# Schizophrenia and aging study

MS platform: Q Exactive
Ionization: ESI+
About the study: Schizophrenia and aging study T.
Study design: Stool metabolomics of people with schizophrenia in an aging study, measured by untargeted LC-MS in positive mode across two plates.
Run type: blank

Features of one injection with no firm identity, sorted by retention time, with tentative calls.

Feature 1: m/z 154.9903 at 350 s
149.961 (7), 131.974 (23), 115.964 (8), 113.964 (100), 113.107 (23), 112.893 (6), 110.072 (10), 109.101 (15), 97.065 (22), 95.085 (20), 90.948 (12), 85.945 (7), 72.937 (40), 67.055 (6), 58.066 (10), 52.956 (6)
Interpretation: Reads as iron adduct ion (FeC4H7N2O+). Estimated probability 0.94.

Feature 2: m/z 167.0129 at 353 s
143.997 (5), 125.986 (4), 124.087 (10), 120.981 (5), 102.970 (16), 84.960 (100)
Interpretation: Reads as calcium adduct ion (CaC5H7N2O2+). Estimated probability 0.89.

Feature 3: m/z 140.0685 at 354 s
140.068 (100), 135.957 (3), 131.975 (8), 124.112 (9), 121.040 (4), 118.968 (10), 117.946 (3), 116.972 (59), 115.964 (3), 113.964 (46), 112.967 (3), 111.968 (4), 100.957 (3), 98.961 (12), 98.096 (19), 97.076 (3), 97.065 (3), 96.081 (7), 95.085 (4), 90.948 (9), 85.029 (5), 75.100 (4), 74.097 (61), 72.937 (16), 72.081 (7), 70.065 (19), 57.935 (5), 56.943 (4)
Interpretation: Fragments with one fitting formula: 72.081 C4H10N+, 70.065 C4H8N+. Commonly read as 70.065 (proline immonium), though other structures fit. No formula scored well. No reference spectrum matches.

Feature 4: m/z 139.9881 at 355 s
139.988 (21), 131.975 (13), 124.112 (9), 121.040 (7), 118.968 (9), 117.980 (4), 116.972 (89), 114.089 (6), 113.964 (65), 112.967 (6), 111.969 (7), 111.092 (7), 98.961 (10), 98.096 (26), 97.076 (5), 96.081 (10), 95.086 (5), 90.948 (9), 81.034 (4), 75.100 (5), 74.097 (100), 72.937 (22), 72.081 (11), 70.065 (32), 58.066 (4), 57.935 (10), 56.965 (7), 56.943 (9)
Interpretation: Likely inorganic or metal-containing ion. A better scan would help confirm this. Estimated probability 0.78.

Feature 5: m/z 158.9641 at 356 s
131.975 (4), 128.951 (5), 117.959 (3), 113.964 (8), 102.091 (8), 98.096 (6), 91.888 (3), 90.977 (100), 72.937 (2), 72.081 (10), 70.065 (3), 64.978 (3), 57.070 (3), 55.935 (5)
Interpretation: Likely inorganic or metal-containing ion. A better scan would help confirm this. Estimated probability 0.78.

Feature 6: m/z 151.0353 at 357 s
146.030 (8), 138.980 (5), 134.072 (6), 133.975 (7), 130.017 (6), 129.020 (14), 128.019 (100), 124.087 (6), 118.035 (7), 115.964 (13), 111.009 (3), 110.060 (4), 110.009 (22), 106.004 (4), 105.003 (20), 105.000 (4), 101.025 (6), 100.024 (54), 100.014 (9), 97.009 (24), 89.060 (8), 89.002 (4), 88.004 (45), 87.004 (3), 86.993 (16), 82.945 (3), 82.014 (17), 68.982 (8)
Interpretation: Reads as magnesium adduct ion (MgC5H7N2O2+). A better scan would help confirm this. Estimated probability 0.77.

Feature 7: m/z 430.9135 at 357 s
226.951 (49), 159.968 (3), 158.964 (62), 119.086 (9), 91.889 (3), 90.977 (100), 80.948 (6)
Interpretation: Reads as salt cluster ion (C6H6O12Na7+). Estimated probability 0.84.

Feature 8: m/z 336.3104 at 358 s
184.889 (5), 158.964 (6), 152.100 (4), 151.097 (100, C6H15O4+), 133.086 (19), 124.069 (3), 107.070 (3), 91.888 (7), 90.977 (10), 89.060 (83), 86.111 (3), 83.086 (3), 80.948 (4), 78.952 (2), 71.086 (4), 69.951 (3), 64.978 (3), 62.897 (3), 59.049 (3), 58.080 (2), 52.072 (2)
Interpretation: [M+NH4]+ of C18H38O4; probably Triethylene Glycol Monododecyl Ether, CCCCCCCCCCCCOCCOCCOCCO or a near isomer. Estimated probability 0.77.
Structure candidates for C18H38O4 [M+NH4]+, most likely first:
- Triethylene Glycol Monododecyl Ether, CCCCCCCCCCCCOCCOCCOCCO 77%
- 2-[2-(2-dodecan-2-yloxyethoxy)ethoxy]ethanol, CCCCCCCCCCC(C)OCCOCCOCCO 5%
- 2-[2-(2-dodecan-3-yloxyethoxy)ethoxy]ethanol, CCCCCCCCCC(CC)OCCOCCOCCO 4%
- other 14%

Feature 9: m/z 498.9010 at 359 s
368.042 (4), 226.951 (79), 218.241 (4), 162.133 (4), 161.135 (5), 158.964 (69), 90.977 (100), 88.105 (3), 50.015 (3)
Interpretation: Reads as salt cluster ion (C7H3O10F6Na6+). Estimated probability 0.96.

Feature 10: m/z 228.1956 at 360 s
212.165 (22, C12H22NO2+ loss of CH4), 193.159 (19, C13H21O+ loss of H2O + NH3), 175.148 (60, C13H19+ loss of 2 H2O + NH3), 163.965 (46), 151.112 (12, C10H15O+ loss of C3H11NO), 149.132 (21, C11H17+ loss of C2H9NO2), 145.955 (25), 137.096 (17), 133.101 (24, C10H13+ loss of C3H13NO2), 123.117 (13, C9H15+), 121.101 (12, C9H13+), 119.975 (30), 119.086 (20, C9H11+), 118.968 (13), 117.960 (16), 116.952 (38), 109.101 (82, C8H13+), 97.101 (23, C7H13+), 97.065 (14, C6H9O+), 95.086 (96, C7H11+), 93.070 (17, C7H9+), 91.980 (21), 90.977 (100), 83.086 (50, C6H11+), 81.070 (52, C6H9+), 69.070 (31, C5H9+), 67.055 (22, C5H7+), 55.055 (18, C4H7+)
Interpretation: Composition C13H26NO2+; not identified further. Estimated probability 1.00.

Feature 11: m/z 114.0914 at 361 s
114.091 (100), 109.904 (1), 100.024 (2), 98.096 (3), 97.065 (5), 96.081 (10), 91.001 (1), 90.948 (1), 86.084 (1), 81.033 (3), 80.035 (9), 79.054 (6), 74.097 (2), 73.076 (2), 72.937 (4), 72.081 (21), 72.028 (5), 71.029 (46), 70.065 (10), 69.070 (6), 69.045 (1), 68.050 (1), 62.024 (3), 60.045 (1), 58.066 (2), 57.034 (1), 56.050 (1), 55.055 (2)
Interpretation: Likely formula C6H11NO ([M+H]+, ion C6H12NO+).

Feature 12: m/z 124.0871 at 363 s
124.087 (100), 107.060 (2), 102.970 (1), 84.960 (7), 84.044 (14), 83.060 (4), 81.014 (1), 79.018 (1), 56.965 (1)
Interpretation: Ion formula probably C6H10N3+.

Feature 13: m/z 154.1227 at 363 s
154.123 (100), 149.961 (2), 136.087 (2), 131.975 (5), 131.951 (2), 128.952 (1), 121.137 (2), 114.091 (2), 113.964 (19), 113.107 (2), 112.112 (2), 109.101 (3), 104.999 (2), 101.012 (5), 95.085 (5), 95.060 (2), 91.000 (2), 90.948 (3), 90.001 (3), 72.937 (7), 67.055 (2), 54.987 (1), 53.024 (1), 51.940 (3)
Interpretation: Likely inorganic or metal-containing ion. A better scan would help confirm this. Estimated probability 0.78.

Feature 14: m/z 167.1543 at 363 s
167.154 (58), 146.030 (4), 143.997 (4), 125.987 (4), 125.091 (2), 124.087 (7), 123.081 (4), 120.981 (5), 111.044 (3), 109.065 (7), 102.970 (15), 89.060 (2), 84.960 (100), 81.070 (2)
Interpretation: Ion formula probably C10H19N2+. This spectrum alone may not be enough to confirm it. Some main peaks are unassigned, so the spectrum may be mixed.

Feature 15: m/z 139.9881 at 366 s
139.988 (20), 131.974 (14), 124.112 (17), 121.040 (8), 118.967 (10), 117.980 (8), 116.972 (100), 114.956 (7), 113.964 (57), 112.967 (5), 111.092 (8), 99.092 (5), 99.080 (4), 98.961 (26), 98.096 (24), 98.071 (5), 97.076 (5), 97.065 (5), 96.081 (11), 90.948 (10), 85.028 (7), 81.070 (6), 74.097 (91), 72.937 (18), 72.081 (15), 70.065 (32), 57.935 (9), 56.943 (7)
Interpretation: Likely inorganic or metal-containing ion. A better scan would help confirm this. Estimated probability 0.78.
